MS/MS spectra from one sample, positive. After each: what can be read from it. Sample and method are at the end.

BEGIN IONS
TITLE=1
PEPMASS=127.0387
81.0354 14
82.0619 3
82.9790 5
83.0465 4
84.0457 4
84.9593 13
92.0145 3
98.0572 5
99.0475 4
102.9723 7
108.0449 5
109.0288 63 C6H5O2+ (H2O lost)
116.9469 3
120.9778 8
127.0377 100 C6H7O3+ (precursor)
END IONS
Ion formula C6H7O3+; adduct and structure open. A better scan would help confirm this. Retention 1.5 min.

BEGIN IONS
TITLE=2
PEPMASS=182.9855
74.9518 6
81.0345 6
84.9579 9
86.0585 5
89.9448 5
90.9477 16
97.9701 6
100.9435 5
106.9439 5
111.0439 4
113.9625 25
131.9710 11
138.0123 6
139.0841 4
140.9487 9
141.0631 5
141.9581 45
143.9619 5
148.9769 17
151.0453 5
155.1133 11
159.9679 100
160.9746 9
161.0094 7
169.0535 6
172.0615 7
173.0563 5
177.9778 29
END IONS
Likely inorganic or metal-containing ion. Retention 1.6 min.

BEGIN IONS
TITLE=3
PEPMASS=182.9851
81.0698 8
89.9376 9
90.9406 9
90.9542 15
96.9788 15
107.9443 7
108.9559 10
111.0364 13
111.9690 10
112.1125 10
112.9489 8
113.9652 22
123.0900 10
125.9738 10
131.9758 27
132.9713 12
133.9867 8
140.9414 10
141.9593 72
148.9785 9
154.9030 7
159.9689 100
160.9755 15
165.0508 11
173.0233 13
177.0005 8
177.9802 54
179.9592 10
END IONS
Likely inorganic or metal-containing ion. A better scan would help confirm this. Retention 1.6 min.

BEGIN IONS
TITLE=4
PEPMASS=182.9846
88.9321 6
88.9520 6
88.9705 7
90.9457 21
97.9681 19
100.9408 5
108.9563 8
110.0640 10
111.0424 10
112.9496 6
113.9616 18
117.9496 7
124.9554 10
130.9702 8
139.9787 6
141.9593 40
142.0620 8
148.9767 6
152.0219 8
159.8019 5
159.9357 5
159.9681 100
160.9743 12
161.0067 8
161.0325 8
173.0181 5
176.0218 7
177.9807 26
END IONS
Likely inorganic or metal-containing ion. A better scan would help confirm this. Retention 1.6 min.

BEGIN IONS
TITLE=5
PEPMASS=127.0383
81.0300 8
82.0381 3
82.0665 3
83.0481 3 C5H7O+ (CO2 lost)
84.9426 4
84.9596 14
86.9617 4
102.9707 5
108.0444 4
109.0275 38 C6H5O2+ (H2O lost)
110.0264 3
120.9797 6
127.0380 100 C6H7O3+ (precursor)
END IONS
Ion formula C6H7O3+; adduct and structure open. A better scan would help confirm this. Retention 1.7 min.

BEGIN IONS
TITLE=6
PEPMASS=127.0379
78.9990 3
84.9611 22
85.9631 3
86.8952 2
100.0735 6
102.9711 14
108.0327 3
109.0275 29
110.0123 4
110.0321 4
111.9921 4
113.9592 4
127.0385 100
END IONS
Ion formula C6H7O3+; adduct and structure open. A better scan would help confirm this. Retention 1.7 min.

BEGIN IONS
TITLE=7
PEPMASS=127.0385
81.0110 2
81.0338 5 C5H5O+ (CH2O2 lost)
84.0836 1
84.9566 18
97.9915 2
102.9504 3
102.9695 5
109.0270 41 C6H5O2+ (H2O lost)
110.0048 3
110.0320 3
114.0260 4
120.9840 2
123.0340 2
127.0385 100 C6H7O3+ (precursor)
END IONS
Ion formula C6H7O3+; adduct and structure open. A better scan would help confirm this. Retention 1.9 min.

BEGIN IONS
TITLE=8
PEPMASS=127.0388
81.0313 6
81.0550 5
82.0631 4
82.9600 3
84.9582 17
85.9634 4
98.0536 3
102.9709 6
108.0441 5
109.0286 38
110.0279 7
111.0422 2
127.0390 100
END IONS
Ion formula C6H7O3+; adduct and structure open. Retention 2.0 min.

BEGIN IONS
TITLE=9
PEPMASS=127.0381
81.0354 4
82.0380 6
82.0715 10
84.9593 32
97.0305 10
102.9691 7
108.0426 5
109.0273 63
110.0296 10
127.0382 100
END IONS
Ion formula C6H7O3+; adduct and structure open. A better scan would help confirm this. Retention 2.0 min.

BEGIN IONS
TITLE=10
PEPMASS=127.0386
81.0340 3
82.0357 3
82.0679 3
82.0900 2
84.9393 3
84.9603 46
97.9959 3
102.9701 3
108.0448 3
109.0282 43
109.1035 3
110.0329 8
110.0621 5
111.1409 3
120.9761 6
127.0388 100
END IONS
Ion formula C6H7O3+; adduct and structure open. A better scan would help confirm this. Retention 2.0 min.

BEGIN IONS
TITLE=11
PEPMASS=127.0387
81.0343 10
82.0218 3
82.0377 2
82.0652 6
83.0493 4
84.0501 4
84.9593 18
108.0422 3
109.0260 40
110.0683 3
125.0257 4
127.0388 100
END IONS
Ion formula C6H7O3+; adduct and structure open. A better scan would help confirm this. Retention 2.0 min.

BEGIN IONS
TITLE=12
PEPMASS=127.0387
78.9805 3
79.0164 4 C5H3O+ (CH4O2 lost)
81.0339 7 C5H5O+ (CH2O2 lost)
84.9591 23
97.0201 6
99.0185 3
99.0578 3
102.9700 13
108.0430 4
108.9328 3
109.0280 50 C6H5O2+ (H2O lost)
110.0328 2
111.9892 3
115.0306 4
120.9777 4
127.0390 100 C6H7O3+ (precursor)
END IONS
Ion formula C6H7O3+; adduct and structure open. A better scan would help confirm this. Retention 2.0 min.

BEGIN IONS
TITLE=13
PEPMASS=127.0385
81.0336 10 C5H5O+ (CH2O2 lost)
81.0678 4
82.0671 3
83.0883 4
84.9596 12
100.0758 3
102.9697 8
109.0290 41 C6H5O2+ (H2O lost)
110.0279 4
120.9848 6
121.0189 5
125.0267 4
127.0385 100 C6H7O3+ (precursor)
END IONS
Ion formula C6H7O3+; adduct and structure open. A better scan would help confirm this. Retention 2.0 min.

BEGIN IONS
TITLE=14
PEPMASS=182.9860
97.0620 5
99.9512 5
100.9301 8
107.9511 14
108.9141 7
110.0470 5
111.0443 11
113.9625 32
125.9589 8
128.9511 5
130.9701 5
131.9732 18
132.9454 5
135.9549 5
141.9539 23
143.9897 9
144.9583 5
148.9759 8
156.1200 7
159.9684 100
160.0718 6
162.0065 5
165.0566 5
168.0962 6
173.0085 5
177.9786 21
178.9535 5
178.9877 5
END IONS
Likely inorganic or metal-containing ion. A better scan would help confirm this. Retention 2.1 min.

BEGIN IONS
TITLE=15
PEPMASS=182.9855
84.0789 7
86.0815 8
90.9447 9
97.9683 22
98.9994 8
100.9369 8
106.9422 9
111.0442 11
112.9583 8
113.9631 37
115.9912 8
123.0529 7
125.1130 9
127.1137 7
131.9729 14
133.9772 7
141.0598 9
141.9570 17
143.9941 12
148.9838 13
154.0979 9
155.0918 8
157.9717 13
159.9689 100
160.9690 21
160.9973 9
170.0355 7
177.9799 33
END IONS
Likely inorganic or metal-containing ion. A better scan would help confirm this. Retention 2.1 min.

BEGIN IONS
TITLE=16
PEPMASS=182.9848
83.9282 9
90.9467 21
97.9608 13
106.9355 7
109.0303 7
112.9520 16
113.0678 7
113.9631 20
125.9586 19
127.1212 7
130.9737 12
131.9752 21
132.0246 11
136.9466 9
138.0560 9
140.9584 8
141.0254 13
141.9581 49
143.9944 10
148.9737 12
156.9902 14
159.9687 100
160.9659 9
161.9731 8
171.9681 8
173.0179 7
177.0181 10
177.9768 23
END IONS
Likely inorganic or metal-containing ion. A better scan would help confirm this. Retention 2.2 min.

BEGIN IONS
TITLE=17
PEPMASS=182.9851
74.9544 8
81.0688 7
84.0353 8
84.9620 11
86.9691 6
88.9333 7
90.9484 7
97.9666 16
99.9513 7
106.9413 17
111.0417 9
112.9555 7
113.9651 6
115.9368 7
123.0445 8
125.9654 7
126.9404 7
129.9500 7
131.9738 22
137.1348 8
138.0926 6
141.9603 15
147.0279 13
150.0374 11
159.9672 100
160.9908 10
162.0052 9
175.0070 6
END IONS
Likely inorganic or metal-containing ion. A better scan would help confirm this. Retention 2.2 min.

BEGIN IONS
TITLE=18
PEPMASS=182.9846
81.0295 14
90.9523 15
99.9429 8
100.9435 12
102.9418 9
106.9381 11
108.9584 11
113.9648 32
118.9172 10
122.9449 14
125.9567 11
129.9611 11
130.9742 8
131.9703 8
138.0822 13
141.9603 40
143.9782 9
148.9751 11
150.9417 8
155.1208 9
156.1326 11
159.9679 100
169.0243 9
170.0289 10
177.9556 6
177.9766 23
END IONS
Likely inorganic or metal-containing ion. A better scan would help confirm this. Retention 2.2 min.

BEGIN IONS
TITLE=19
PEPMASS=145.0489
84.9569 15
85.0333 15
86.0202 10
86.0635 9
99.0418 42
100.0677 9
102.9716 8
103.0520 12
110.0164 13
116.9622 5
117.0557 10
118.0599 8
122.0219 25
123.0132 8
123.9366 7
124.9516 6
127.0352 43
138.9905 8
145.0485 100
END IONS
Ion formula probably C6H9O4+. Another ion of the same compound would help confirm this. Retention 2.3 min.

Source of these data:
Mass spectrometer: maXis 4G
Run type: blank
Title: AMG Bloom Attack
